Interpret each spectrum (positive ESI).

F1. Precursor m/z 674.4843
81.070:8[C6H9+] 85.101:5[C6H13+] 95.086:8[C7H11+] 101.060:8[C5H9O2+] 109.101:11[C8H13+] 111.044:29[C6H7O2+] 111.081:6[C7H11O+] 129.055:37 147.065:22 154.123:7[C9H16NO+] 183.102:18[C10H15O3+] 201.112:74[C10H17O4+] 211.206:17[C14H27O+] 225.167:6 229.217:9[C14H29O2+] 255.161:6 283.264:100[C18H35O2+] 300.980:6 329.159:8[C16H25O7+] 401.220:41 483.367:8[C28H51O6+] 674.484:14[C36H68NO10+ precursor]
What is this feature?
C36H68NO10+; most likely C36H64O10 as [M+NH4]+. No structure assigned. Estimated probability 0.71. tR 11.5 min.

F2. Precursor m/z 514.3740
83.086:5[C6H11+] 121.101:5[C9H13+] 125.060:3 135.117:5[C10H15+] 143.070:7[C7H11O3+] 161.081:11[C7H13O4+] 163.097:5[C7H15O4+] 181.122:100[C11H17O2+] 237.185:45[C15H25O2+] 514.374:4[C28H52NO7+ precursor]
Annotation?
Tentative composition C28H52NO7+. Estimated probability 0.83. tR 11.1 min.

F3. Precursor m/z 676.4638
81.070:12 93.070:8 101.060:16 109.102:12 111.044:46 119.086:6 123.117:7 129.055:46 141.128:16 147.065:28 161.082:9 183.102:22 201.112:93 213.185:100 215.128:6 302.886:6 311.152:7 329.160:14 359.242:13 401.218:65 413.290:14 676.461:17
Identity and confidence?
Ranked ion formulas (unconfirmed): C35H66NO11+, score 0.79. The first would be C35H62O11 as [M+NH4]+. Assuming C35H66NO11+: peaks explained: 413.290 C23H41O6+, 401.218 C20H33O8+, 359.242 C19H35O6+, 329.160 C16H25O7+, 215.128 C11H19O4+, 213.185 C13H25O2+, 201.112 C10H17O4+, 183.102 C10H15O3+, 161.082 C7H13O4+, 141.128 C9H17O+, 123.117 C9H15+, 119.086 C9H11+, 111.044 C6H7O2+, 109.102 C8H13+, 101.060 C5H9O2+, 93.070 C7H9+, 81.070 C6H9+. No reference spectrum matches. tR 10.9 min.

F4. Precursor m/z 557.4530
91.057:25 101.060:13[C5H9O2+] 111.044:26[C6H7O2+] 129.055:55 147.065:100 223.064:13 224.065:8 225.043:7 225.063:7 227.040:11 282.280:16[C18H36NO+] 285.011:6 286.010:7 287.008:12 288.008:7 294.279:48[C19H36NO+] 300.064:7 301.060:11 302.061:8 356.072:9 357.069:11 358.070:21
Annotation?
Tentative composition C31H61N2O6+. This ion alone may not settle the call. Estimated probability 0.54. tR 11.2 min.

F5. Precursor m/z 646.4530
83.049:5[C5H7O+] 83.086:5[C6H11+] 95.086:9[C7H11+] 101.060:11[C5H9O2+] 109.101:7[C8H13+] 111.044:30[C6H7O2+] 129.055:33 147.065:19 183.102:15[C10H15O3+] 183.174:15[C12H23O+] 197.133:5[C15H17+] 201.112:69[C10H17O4+] 201.185:5[C12H25O2+] 215.127:5[C11H19O4+] 255.205:5 255.232:100[C16H31O2+] 329.159:9[C16H25O7+] 401.217:38[C20H33O8+] 401.288:10 455.337:11[C26H47O6+] 583.381:5 646.457:18[C34H64NO10+ precursor]
Which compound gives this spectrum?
C34H64NO10+; most likely C34H60O10 as [M+NH4]+. No structure assigned. Estimated probability 0.72. tR 11.2 min.

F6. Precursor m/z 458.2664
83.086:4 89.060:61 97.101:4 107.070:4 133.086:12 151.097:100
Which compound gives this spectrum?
Small ions: 151.097 C6H15O4+, 133.086 C6H13O3+, 89.060 C4H9O2+. Commonly read as 89.060 (polyethylene glycol unit), though other structures fit. Ranked ion formulas (unconfirmed): C23H41NO6P+, score 0.63; C25H36N3O5+, score 0.08. The first would be C23H40NO6P as [M+H]+. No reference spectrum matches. tR 11.3 min.

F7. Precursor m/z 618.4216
81.070:6[C6H9+] 87.044:6[C4H7O2+] 95.086:6[C7H11+] 101.060:11[C5H9O2+] 111.044:38[C6H7O2+] 115.075:9[C6H11O2+] 129.055:31 141.127:13[C9H17O+] 143.071:26[C7H11O3+] 147.065:12 159.138:7[C9H19O2+] 161.081:27[C7H13O4+] 175.097:9[C8H15O4+] 183.102:21[C10H15O3+] 201.112:34[C10H17O4+] 213.185:100[C13H25O2+] 215.128:76[C11H19O4+] 329.160:8[C16H25O7+] 359.244:7[C19H35O6+] 401.217:27[C20H33O8+] 413.292:10 618.422:34[C32H60NO10+ precursor]
Identity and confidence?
C32H60NO10+; most likely C32H56O10 as [M+NH4]+. No structure assigned. Estimated probability 0.85. tR 11.1 min.

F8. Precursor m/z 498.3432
87.044:4 98.071:28 107.086:4 153.091:4 165.090:4 193.158:5[C13H21O+] 219.175:5[C15H23O+] 220.177:6 221.154:100[C14H21O2+]
Best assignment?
C27H48NO7+; most likely C27H44O7 as [M+NH4]+. No structure assigned. This scan alone may not settle the call. Estimated probability 0.87. tR 10.9 min.

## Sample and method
Source given for the study: environmental samples
Instrument: Q Exactive
Study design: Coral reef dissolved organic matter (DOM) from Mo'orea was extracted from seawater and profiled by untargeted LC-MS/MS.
Setting: coral reef, Mo'orea
Method: Q Exactive LC-MS/MS, PPL extract
Material: seawater DOM (PPL extract)
Data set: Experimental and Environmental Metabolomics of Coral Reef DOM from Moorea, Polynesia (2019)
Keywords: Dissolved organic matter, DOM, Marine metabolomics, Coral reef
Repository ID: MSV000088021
